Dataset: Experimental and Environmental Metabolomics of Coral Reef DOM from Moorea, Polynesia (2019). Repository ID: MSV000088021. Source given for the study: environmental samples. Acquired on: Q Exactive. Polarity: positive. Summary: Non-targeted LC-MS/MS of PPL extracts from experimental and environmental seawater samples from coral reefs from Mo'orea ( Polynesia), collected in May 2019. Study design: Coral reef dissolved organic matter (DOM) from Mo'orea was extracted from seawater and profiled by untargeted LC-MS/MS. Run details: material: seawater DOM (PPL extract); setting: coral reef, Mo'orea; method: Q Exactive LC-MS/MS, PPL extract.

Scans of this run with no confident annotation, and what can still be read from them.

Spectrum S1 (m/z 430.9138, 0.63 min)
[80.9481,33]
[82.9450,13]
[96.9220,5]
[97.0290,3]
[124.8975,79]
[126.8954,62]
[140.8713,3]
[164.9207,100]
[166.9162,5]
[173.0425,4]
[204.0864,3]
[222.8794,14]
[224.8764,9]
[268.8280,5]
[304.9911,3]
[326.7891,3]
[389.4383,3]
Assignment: Reads as inorganic or metal-containing ion.

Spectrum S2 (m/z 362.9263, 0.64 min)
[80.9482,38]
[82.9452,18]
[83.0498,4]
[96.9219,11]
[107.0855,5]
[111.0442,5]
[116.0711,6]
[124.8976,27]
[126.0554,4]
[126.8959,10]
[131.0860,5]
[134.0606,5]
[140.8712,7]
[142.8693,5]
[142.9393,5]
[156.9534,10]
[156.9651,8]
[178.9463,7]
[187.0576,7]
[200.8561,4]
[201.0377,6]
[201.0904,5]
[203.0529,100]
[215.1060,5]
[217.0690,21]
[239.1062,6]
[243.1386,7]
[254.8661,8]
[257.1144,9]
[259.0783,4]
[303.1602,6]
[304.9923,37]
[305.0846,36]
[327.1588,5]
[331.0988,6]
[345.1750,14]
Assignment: Reads as inorganic or metal-containing ion. This scan alone may not settle the call.

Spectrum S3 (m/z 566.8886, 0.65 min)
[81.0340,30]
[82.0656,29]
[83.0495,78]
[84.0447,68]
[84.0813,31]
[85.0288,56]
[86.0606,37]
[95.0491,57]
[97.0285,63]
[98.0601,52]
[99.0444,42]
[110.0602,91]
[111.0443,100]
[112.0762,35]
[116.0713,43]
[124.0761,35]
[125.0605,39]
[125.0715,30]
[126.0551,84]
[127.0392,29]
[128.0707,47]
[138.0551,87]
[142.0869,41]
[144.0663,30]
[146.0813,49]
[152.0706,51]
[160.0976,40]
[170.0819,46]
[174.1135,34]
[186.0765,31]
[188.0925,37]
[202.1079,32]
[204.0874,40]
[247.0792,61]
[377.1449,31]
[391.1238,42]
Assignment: Reads as inorganic or metal-containing ion. This scan alone may not settle the call.

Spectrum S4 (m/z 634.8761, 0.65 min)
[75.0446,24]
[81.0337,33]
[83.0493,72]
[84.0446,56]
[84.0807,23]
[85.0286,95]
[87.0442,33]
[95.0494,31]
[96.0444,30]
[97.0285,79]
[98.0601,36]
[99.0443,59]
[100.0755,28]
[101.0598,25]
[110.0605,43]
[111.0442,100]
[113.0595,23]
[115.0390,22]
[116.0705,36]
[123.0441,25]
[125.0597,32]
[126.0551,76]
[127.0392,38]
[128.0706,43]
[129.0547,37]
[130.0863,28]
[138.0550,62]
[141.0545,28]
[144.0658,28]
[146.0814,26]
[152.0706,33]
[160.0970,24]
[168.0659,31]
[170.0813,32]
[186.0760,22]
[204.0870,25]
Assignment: Reads as inorganic or metal-containing ion. This scan alone may not settle the call.

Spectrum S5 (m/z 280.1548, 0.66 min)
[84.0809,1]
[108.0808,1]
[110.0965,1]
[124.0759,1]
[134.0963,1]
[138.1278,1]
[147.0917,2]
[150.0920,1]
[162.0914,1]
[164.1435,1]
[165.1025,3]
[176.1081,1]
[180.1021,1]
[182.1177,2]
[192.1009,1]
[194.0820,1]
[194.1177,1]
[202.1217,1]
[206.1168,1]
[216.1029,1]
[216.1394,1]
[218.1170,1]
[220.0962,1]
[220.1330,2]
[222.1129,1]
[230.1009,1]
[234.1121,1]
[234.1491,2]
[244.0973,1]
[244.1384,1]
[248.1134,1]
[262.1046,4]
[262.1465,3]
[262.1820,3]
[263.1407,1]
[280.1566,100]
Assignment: Losses from the precursor: CH2O2 to 234.1491, C2H6O to 234.1121, C2H4O2 to 220.1330, C6H10O4 to 134.0963. Fragments with one fitting formula: 164.1435 C11H18N+, 150.0920 C9H12NO+, 147.0917 C9H11N2+, 138.1278 C9H16N+, 134.0963 C9H12N+, 124.0759 C7H10NO+, 110.0965 C7H12N+, 108.0808 C7H10N+, 84.0809 C5H10N+. No confident formula. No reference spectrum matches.

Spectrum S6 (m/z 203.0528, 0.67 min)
[81.0701,9]
[83.0494,2]
[95.0857,16]
[97.0649,11]
[99.0442,100] <C5H7O2+>
[99.0805,4]
[113.0599,2]
[113.0962,3]
[123.0805,13]
[141.0911,43]
[161.0712,7]
[171.0634,2]
[203.0526,20] <C6H12NaO6+ precursor>
Assignment: Tentative composition C6H12NaO6+. This scan alone may not settle the call.

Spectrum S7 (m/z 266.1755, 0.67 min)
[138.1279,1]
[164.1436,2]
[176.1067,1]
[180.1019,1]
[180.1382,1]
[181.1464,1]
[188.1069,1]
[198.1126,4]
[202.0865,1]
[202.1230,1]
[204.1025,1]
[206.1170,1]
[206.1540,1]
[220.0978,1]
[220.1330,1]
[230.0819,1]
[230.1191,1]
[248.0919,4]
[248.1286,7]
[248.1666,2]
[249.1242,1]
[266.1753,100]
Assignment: The ion is C15H24NO3+. This scan alone may not settle the call.

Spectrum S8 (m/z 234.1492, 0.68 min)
[146.0966,1] <C10H12N+ (loss of C4H8O2)>
[160.1122,1] <C11H14N+ (loss of C3H6O2)>
[174.1275,1] <C12H16N+ (loss of C2H4O2)>
[176.1072,1] <C11H14NO+ (loss of C3H6O)>
[188.1067,1] <C12H14NO+ (loss of C2H6O)>
[188.1433,1] <C13H18N+ (loss of CH2O2)>
[190.1223,1] <C12H16NO+ (loss of C2H4O)>
[216.1024,3]
[216.1387,3] <C14H18NO+ (loss of H2O)>
[234.1489,100] <C14H20NO2+ precursor>
Assignment: The ion is C14H20NO2+.

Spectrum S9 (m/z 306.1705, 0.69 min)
[95.0493,1] <C6H7O+>
[96.0809,1] <C6H10N+>
[112.0760,1] <C6H10NO+>
[130.0864,1] <C6H12NO2+>
[146.0966,1] <C10H12N+>
[160.1124,1] <C11H14N+>
[206.1179,1] <C12H16NO2+>
[232.1329,1] <C14H18NO2+ (loss of C3H6O2)>
[244.1332,1] <C15H18NO2+ (loss of C2H6O2)>
[244.1700,1] <C16H22NO+ (loss of CH2O3)>
[246.1490,1] <C15H20NO2+ (loss of C2H4O2)>
[260.1276,1] <C15H18NO3+ (loss of C2H6O)>
[260.1644,1] <C16H22NO2+ (loss of CH2O2)>
[262.1805,1] <C16H24NO2+ (loss of CO2)>
[270.1501,1] <C17H20NO2+ (loss of 2 H2O)>
[274.1432,1] <C16H20NO3+ (loss of CH4O)>
[288.1261,2]
[288.1615,3]
[288.1968,1]
[289.1199,1]
[289.1556,1]
[306.1711,100] <C17H24NO4+ precursor>
Assignment: The ion is C17H24NO4+.

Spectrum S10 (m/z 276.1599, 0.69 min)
[138.0552,1] <C7H8NO2+>
[160.1121,1] <C11H14N+>
[186.1284,1] <C13H16N+ (loss of C3H6O3)>
[202.1230,1] <C13H16NO+ (loss of C3H6O2)>
[212.1440,1] <C15H18N+ (loss of CH2O2 + H2O)>
[214.1588,1] <C15H20N+ (loss of CH2O3)>
[216.1381,1] <C14H18NO+ (loss of C2H4O2)>
[230.1177,1] <C14H16NO2+ (loss of C2H6O)>
[230.1541,1] <C15H20NO+ (loss of CH2O2)>
[232.1320,1]
[258.1137,1]
[258.1505,3]
[276.1605,100] <C16H22NO3+ precursor>
Assignment: The ion is C16H22NO3+.
Structure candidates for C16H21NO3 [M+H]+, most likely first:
O=C1CC2=C(CCCN3CCC4=CCC(O)CC423)CO1, p=0.11
Annotine, CC12CC34C5CCCN3CC=CC4(O)C1CC5OC2=O, p=0.07
Annotinine, CC1CC23C4CCCN2CC2OC2C13C1CC4OC1=O, p=0.05
not listed, p=0.77

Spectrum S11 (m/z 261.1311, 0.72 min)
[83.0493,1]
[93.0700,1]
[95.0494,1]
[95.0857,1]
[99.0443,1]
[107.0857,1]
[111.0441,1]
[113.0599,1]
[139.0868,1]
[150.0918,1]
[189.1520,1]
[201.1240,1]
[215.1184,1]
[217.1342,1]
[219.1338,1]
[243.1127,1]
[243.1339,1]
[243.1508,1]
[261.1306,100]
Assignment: Tentative composition C10H22NaO6+. This scan alone may not settle the call.

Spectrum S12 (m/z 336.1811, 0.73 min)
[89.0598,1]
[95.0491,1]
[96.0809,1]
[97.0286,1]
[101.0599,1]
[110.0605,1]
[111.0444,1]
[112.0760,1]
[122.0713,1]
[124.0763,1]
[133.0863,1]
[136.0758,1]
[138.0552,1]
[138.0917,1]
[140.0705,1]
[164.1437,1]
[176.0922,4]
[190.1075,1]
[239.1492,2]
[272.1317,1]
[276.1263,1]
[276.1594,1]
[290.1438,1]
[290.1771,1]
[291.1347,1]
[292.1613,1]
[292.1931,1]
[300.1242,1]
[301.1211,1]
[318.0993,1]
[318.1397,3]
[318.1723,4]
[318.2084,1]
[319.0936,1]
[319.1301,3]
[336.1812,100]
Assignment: Tentative composition C18H26NO5+. This scan alone may not settle the call.

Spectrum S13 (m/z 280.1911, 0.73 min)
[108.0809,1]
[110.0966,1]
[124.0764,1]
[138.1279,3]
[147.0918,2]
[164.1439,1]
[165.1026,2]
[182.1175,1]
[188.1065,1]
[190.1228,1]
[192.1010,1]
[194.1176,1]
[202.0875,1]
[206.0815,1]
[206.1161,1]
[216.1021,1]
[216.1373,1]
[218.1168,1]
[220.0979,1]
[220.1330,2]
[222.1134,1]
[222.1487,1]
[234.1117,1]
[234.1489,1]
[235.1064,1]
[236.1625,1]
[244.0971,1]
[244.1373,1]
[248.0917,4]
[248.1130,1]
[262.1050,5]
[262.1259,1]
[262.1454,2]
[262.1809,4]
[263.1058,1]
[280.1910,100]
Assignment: Tentative composition C16H26NO3+. This scan alone may not settle the call.

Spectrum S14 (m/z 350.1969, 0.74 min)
[83.0495,1] <C5H7O+>
[84.0446,1] <C4H6NO+>
[86.0603,1] <C4H8NO+>
[95.0492,1] <C6H7O+>
[96.0809,1] <C6H10N+>
[97.0286,1] <C5H5O2+>
[98.0602,1] <C5H8NO+>
[99.0442,1] <C5H7O2+>
[101.0599,1] <C5H9O2+>
[110.0601,1] <C6H8NO+>
[111.0441,1] <C6H7O2+>
[125.0602,1] <C7H9O2+>
[126.0552,1] <C6H8NO2+>
[138.0548,1] <C7H8NO2+>
[164.1434,1] <C11H18N+>
[174.1128,1] <C8H16NO3+>
[180.1024,1] <C10H14NO2+>
[251.0930,1]
[279.0869,1]
[288.1615,1]
[290.1416,1]
[297.0979,1]
[304.1237,1]
[304.1576,1]
[304.1927,1]
[305.1518,1]
[306.1756,1]
[306.2077,2] <C18H28NO3+ (loss of CO2)>
[315.1039,1]
[318.1735,1]
[332.1184,1]
[332.1542,3]
[332.1860,3] <C19H26NO4+ (loss of H2O)>
[333.1100,1]
[333.1464,1]
[350.1968,100] <C19H28NO5+ precursor>
Assignment: Likely formula C19H27NO5 ([M+H]+, ion C19H28NO5+). This scan alone may not settle the call.

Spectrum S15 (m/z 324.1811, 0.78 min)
[83.0497,1] <C5H7O+>
[85.0287,1] <C4H5O2+>
[87.0443,2] <C4H7O2+>
[95.0495,1] <C6H7O+>
[97.0284,1] <C5H5O2+>
[98.0604,1] <C5H8NO+>
[99.0444,1] <C5H7O2+>
[110.0605,1] <C6H8NO+>
[111.0445,1] <C6H7O2+>
[113.0602,1] <C6H9O2+>
[121.0285,3] <C7H5O2+>
[126.0551,2] <C6H8NO2+>
[127.0396,1] <C6H7O3+>
[130.0866,3] <C6H12NO2+>
[138.0555,1] <C7H8NO2+>
[138.1279,9] <C9H16N+>
[146.0814,2] <C6H12NO3+>
[151.0399,1] <C8H7O3+>
[168.0664,1] <C8H10NO3+>
[181.0495,2] <C9H9O4+>
[211.0611,1] <C10H11O5+>
[261.1233,1]
[264.1281,1]
[264.1616,1]
[274.1303,1]
[278.1430,1]
[280.1924,1]
[288.1098,1]
[289.1447,1] <C17H21O4+ (loss of H2O + NH3)>
[292.1401,3]
[306.1003,1]
[306.1390,2]
[306.1720,2]
[307.1291,3]
[307.1570,1]
[324.1819,100] <C17H26NO5+ precursor>
Assignment: Tentative composition C17H26NO5+.
